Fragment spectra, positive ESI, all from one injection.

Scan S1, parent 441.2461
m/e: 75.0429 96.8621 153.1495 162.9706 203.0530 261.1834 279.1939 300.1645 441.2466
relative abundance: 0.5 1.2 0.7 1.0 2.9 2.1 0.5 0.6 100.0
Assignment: Ion C21H38NaO8+, likely [M+Na]+ of C21H38O8; structure open. Another ion of the same compound would help confirm this. (p = 0.89).
Assigned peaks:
- 203.0530: C6H12NaO6+
- 261.1834: C15H26NaO2+
- 279.1939: C15H28NaO3+
- 441.2466: C21H38NaO8+ (precursor)

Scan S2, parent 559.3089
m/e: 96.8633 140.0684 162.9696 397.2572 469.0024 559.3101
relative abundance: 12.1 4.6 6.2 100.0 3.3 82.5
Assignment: Best ion formula, uncertain: C26H48NaO11+. (p = 0.64).
Chance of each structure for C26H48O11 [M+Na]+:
- 14% glas#24, CC(CCCCCCCCCCCC(=O)OC1OC(CO)C(O)C(O)C1O)OC1OC(C)C(O)CC1O
- 4% COC1CC(CC(CO)C(CO)CC2CCC(OC3OC(CO)C(O)C(O)C3O)C(OC)C2)CCC1O
- 82% something else
Assigned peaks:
- 397.2572: C20H38NaO6+
- 559.3101: C26H48NaO11+ (precursor)

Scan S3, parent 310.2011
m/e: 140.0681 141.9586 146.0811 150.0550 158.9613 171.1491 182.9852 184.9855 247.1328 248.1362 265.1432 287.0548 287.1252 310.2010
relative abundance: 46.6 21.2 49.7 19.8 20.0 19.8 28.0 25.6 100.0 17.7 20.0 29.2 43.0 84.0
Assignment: Unknown.

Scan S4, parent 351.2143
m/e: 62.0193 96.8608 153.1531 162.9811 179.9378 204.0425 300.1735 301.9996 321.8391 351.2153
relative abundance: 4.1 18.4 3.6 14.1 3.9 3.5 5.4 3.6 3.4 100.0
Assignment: The ion is C18H32NaO5+. Another ion of the same compound would help confirm this.

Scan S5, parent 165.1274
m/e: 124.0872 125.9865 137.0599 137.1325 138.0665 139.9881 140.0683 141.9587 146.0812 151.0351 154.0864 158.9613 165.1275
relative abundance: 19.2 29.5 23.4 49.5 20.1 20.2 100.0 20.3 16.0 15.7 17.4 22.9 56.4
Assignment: The ion is C11H17O+. This scan alone may not settle the call. Some main peaks are unassigned, so the spectrum may be mixed.

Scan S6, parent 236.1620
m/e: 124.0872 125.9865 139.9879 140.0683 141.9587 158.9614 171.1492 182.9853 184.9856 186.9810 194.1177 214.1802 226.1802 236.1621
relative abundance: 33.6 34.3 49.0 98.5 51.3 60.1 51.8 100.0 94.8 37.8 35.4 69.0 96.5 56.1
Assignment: No confident match or formula.

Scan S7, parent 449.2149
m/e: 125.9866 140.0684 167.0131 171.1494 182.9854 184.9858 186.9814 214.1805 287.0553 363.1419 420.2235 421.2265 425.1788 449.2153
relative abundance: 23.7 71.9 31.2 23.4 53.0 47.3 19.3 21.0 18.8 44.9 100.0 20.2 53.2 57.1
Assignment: Best ion formula, uncertain: C22H34NaO8+. This scan alone may not settle the call. Some main peaks are unassigned, so the spectrum may be mixed.

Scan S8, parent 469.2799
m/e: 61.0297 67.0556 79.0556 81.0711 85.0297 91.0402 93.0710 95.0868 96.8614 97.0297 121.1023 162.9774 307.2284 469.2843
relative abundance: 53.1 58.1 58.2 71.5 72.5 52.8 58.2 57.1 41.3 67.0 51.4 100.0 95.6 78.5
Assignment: Best ion formula, uncertain: C25H41O8+. (p = 0.80).
Assigned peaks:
- 61.0297: C2H5O2+
- 67.0556: C5H7+
- 79.0556: C6H7+
- 81.0711: C6H9+
- 85.0297: C4H5O2+
- 91.0402: C3H7O3+
- 93.0710: C7H9+
- 95.0868: C7H11+
- 97.0297: C5H5O2+
- 121.1023: C9H13+
- 307.2284: C19H31O3+
- 469.2843: C25H41O8+ (precursor)

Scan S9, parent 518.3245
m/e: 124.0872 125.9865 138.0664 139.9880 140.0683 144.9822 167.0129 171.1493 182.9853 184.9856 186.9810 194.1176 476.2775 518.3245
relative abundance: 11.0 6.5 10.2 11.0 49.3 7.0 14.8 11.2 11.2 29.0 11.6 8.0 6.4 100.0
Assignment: The ion is C26H49NO7P+. Likely class: Glycerophospholipids. This scan alone may not settle the call. (p = 0.98).
Assigned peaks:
- 182.9853: C7H4O4P+
- 184.9856: C3H6O7P+
- 186.9810: C6H4O5P+
- 194.1176: C11H16NO2+
- 476.2775: C23H43NO7P+ loss of C3H6
- 518.3245: C26H49NO7P+ (precursor)

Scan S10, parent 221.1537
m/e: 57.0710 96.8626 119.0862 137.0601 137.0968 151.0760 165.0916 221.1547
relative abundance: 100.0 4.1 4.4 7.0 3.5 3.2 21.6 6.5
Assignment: Likely 2,6-Di-tert-butyl-1,4-benzoquinone, CC(C)(C)C1=CC(=O)C=C(C(C)(C)C)C1=O (C14H20O2, [M+H]+). Likely class: Prenol lipids. (p = 0.81).
Chance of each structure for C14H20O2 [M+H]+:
- 81% 2,6-Di-tert-butyl-1,4-benzoquinone, CC(C)(C)C1=CC(=O)C=C(C(C)(C)C)C1=O
- 8% CC(C)(C)C1=CC(=O)C(C(C)(C)C)=CC1=O
- 11% something else
Assigned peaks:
- 57.0710: C4H9+ from *C(C)(C)C
- 119.0862: C9H11+
- 137.0601: C8H9O2+ loss of C6H12
- 165.0916: C10H13O2+ from *C1=CC(=O)C=C(C(C)(C)C)C1=O
- 221.1547: C14H21O2+ (precursor)

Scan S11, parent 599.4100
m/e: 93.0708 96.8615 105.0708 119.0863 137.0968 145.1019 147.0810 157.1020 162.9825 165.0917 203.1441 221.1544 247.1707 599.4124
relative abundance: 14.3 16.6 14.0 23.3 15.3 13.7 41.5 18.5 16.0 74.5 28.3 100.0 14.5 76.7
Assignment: Best ion formula, uncertain: C40H55O4+. (p = 0.81).
Assigned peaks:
- 93.0708: C7H9+
- 105.0708: C8H9+
- 119.0863: C9H11+
- 137.0968: C9H13O+
- 145.1019: C11H13+
- 147.0810: C10H11O+
- 157.1020: C12H13+
- 165.0917: C10H13O2+
- 203.1441: C14H19O+
- 221.1544: C14H21O2+
- 247.1707: C16H23O2+
- 599.4124: C40H55O4+ (precursor)

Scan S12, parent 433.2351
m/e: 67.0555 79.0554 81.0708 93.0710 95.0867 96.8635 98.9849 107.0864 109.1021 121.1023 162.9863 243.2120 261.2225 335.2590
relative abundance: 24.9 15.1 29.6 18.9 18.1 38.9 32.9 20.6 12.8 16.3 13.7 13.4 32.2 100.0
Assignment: A weak lead: LPA 18:3, C21H37O7P, [M+H]+. (p = 0.66).
Assigned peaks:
- 67.0555: C5H7+
- 79.0554: C6H7+
- 81.0708: C6H9+
- 93.0710: C7H9+
- 95.0867: C7H11+
- 98.9849: H4O4P+
- 107.0864: C8H11+
- 109.1021: C8H13+
- 121.1023: C9H13+
- 243.2120: C18H27+
- 261.2225: C18H29O+
- 335.2590: C21H35O3+ loss of H3PO4

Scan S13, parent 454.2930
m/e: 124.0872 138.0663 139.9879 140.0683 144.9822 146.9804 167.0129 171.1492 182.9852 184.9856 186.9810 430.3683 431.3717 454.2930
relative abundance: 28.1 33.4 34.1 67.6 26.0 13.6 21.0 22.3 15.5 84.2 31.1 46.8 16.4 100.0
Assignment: The ion is C21H45NO7P+. This scan alone may not settle the call.

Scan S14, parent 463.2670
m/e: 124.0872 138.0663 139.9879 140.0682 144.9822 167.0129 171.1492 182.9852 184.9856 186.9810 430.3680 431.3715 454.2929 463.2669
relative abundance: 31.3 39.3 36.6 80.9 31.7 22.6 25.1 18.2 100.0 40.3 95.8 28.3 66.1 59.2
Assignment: By mass alone: 138.0663 C6H8N3O+, 124.0872 C6H10N3+.

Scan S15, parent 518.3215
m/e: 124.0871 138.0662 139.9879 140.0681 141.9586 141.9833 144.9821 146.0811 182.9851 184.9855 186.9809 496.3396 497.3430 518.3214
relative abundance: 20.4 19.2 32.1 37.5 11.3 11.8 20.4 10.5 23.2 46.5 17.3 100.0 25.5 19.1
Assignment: The ion is C24H50NNaO7P+. This scan alone may not settle the call.

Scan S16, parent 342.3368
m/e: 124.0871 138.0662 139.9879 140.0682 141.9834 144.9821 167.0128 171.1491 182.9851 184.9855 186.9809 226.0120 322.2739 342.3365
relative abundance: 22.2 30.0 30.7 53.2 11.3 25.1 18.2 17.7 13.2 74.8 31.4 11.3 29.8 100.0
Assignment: The ion is C21H44NO2+. This scan alone may not settle the call. Some main peaks are unassigned, so the spectrum may be mixed.

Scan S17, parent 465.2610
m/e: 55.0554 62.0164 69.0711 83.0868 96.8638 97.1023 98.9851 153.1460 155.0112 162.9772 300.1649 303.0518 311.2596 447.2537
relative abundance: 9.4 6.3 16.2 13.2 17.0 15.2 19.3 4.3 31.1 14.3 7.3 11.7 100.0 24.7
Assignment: A weak lead: LPG 16:1, C22H43O9P, [M+H-H2O]+. (p = 0.57).
Assigned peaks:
- 55.0554: C4H7+
- 69.0711: C5H9+
- 83.0868: C6H11+
- 97.1023: C7H13+
- 98.9851: H4O4P+
- 155.0112: C3H8O5P+
- 311.2596: C19H35O3+
- 447.2537: C22H40O7P+ loss of H2O

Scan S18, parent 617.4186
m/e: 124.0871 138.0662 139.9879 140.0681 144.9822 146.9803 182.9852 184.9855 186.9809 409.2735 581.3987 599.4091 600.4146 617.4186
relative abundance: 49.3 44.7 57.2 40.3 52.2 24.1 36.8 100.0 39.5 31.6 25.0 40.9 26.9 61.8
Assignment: Losses from the precursor: H2O to 599.4091, 2 H2O to 581.3987. By mass alone: 138.0662 C6H8N3O+, 124.0871 C6H10N3+.

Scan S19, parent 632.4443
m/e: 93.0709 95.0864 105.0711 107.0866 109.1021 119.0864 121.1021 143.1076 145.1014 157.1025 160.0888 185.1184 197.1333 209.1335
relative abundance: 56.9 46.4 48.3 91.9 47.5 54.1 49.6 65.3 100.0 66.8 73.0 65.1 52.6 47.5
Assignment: By mass alone: 157.1025 C12H13+, 145.1014 C11H13+, 143.1076 C8H15O2+, 121.1021 C9H13+, 119.0864 C9H11+, 109.1021 C8H13+, 107.0866 C8H11+, 105.0711 C8H9+, 95.0864 C7H11+, 93.0709 C7H9+. Formula candidates: C37H63NO5P+ 0.24.

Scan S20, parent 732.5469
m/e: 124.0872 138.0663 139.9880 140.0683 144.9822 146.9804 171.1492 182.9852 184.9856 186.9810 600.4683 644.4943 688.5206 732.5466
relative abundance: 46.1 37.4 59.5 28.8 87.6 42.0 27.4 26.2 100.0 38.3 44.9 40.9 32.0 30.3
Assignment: The ion is C36H78NO13+. This scan alone may not settle the call. Some main peaks are unassigned, so the spectrum may be mixed.

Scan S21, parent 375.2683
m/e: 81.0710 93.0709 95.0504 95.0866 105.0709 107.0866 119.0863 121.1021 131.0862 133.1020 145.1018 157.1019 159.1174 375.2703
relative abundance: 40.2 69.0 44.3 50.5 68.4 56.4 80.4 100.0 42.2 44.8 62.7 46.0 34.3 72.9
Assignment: Best ion formula, uncertain: C27H35O+. (p = 0.74).
Chance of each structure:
- 13% 3-hydroxy-10'-apo-alpha-carotenal, CC(C=CC=O)=CC=CC=C(C)C=CC=C(C)C=CC1C(C)=CC(O)CC1(C)C as [M+H-H2O]+
- 9% CC(C=CC=O)=CC=CC=C(C)C=CC=C(C)C=CC1C(C)=CC=CC1(C)C as [M+H]+ (in silico)
- 78% something else
Assigned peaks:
- 81.0710: C6H9+
- 93.0709: C7H9+
- 95.0504: C6H7O+
- 95.0866: C7H11+
- 105.0709: C8H9+
- 107.0866: C8H11+
- 119.0863: C9H11+
- 121.1021: C9H13+
- 131.0862: C10H11+
- 133.1020: C10H13+
- 145.1018: C11H13+
- 157.1019: C12H13+
- 159.1174: C12H15+
- 375.2703: C27H35O+ (precursor)

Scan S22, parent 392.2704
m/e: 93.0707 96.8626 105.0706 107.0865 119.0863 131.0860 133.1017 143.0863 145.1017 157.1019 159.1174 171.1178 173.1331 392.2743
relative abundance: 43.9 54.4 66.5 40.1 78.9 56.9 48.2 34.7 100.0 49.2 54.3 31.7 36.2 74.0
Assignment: Formula candidates: C25H34N3O+ 0.89. The first would be C25H33N3O as [M+H]+. Under C25H34N3O+: fragments: 173.1331 C13H17+, 171.1178 C13H15+, 159.1174 C12H15+, 157.1019 C12H13+, 145.1017 C11H13+, 143.0863 C11H11+, 133.1017 C10H13+, 131.0860 C10H11+, 119.0863 C9H11+, 107.0865 C8H11+, 105.0706 C8H9+, 93.0707 C7H9+.

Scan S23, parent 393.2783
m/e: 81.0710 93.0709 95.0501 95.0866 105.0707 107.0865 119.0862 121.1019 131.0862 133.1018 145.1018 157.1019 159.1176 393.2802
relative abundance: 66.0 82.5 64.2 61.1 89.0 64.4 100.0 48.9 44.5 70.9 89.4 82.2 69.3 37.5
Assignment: Ion C27H37O2+, likely [M+H]+ of C27H36O2; structure open. (p = 0.75).
Chance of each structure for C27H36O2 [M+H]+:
- 37% 3-hydroxy-10'-apo-alpha-carotenal, CC(C=CC=O)=CC=CC=C(C)C=CC=C(C)C=CC1C(C)=CC(O)CC1(C)C
- 63% something else
Assigned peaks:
- 81.0710: C6H9+
- 93.0709: C7H9+
- 95.0501: C6H7O+
- 95.0866: C7H11+
- 105.0707: C8H9+
- 107.0865: C8H11+
- 119.0862: C9H11+
- 121.1019: C9H13+
- 131.0862: C10H11+
- 133.1018: C10H13+
- 145.1018: C11H13+
- 157.1019: C12H13+
- 159.1176: C12H15+
- 393.2802: C27H37O2+ (precursor)

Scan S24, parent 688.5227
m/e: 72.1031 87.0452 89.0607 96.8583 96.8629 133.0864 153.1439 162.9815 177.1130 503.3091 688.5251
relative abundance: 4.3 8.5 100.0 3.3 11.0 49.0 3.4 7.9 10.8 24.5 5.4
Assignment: Ion C34H74NO12+, likely [M+NH4]+ of C34H70O12; structure open. Likely class: Organooxygen compounds. (p = 0.87).
Chance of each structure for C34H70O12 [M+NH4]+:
- 36% CCCCCCCCCCCCOCCOCCOCCOCCOCCOCCOCCOCCOCCOCCOCCO
- 4% CCCCCCCCCCC(C)OCCOCCOCCOCCOCCOCCOCCOCCOCCOCCOCCO (in silico)
- 60% something else
Assigned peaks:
- 87.0452: C4H7O2+
- 89.0607: C4H9O2+
- 133.0864: C6H13O3+
- 177.1130: C8H17O4+
- 503.3091: C22H47O12+
- 688.5251: C34H74NO12+ (precursor)

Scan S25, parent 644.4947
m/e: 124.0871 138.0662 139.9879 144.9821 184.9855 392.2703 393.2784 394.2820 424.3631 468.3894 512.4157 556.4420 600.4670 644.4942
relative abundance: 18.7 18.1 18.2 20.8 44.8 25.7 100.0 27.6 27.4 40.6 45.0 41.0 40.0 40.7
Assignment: The ion is C32H70NO11+. This scan alone may not settle the call.

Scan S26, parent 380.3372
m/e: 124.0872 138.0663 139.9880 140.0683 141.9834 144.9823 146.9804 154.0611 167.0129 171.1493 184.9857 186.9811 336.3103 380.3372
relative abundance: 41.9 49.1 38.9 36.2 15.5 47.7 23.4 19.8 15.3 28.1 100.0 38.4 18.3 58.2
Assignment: The ion is C20H46NO5+. This scan alone may not settle the call. Some main peaks are unassigned, so the spectrum may be mixed.

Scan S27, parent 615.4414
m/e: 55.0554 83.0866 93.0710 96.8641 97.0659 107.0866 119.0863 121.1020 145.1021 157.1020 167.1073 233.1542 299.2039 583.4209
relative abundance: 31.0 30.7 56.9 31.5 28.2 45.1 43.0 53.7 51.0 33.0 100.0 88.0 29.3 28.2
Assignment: Best ion formula, uncertain: C41H59O4+. (p = 0.69).
Assigned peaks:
- 55.0554: C4H7+
- 83.0866: C6H11+
- 93.0710: C7H9+
- 97.0659: C6H9O+
- 107.0866: C8H11+
- 119.0863: C9H11+
- 121.1020: C9H13+
- 145.1021: C11H13+
- 157.1020: C12H13+
- 167.1073: C10H15O2+
- 233.1542: C15H21O2+

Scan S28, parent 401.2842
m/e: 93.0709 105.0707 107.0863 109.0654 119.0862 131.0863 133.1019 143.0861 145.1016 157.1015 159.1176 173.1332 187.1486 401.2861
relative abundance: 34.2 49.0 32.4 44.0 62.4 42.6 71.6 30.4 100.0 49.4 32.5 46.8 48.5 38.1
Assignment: Formula candidates: C29H37O+ 0.87. Under C29H37O+: fragments: 187.1486 C14H19+, 173.1332 C13H17+, 159.1176 C12H15+, 157.1015 C12H13+, 145.1016 C11H13+, 143.0861 C11H11+, 133.1019 C10H13+, 131.0863 C10H11+, 119.0862 C9H11+, 109.0654 C7H9O+, 107.0863 C8H11+, 105.0707 C8H9+, 93.0709 C7H9+.

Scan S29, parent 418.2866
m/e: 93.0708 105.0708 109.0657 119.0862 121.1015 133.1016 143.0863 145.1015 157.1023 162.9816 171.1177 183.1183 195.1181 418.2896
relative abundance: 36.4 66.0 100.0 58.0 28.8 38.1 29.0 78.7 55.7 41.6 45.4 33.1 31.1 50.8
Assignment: By mass alone: 171.1177 C13H15+, 157.1023 C12H13+, 145.1015 C11H13+, 143.0863 C11H11+, 133.1016 C10H13+, 121.1015 C9H13+, 119.0862 C9H11+, 109.0657 C7H9O+, 105.0708 C8H9+, 93.0708 C7H9+. Formula candidates: C27H36N3O+ 0.09.
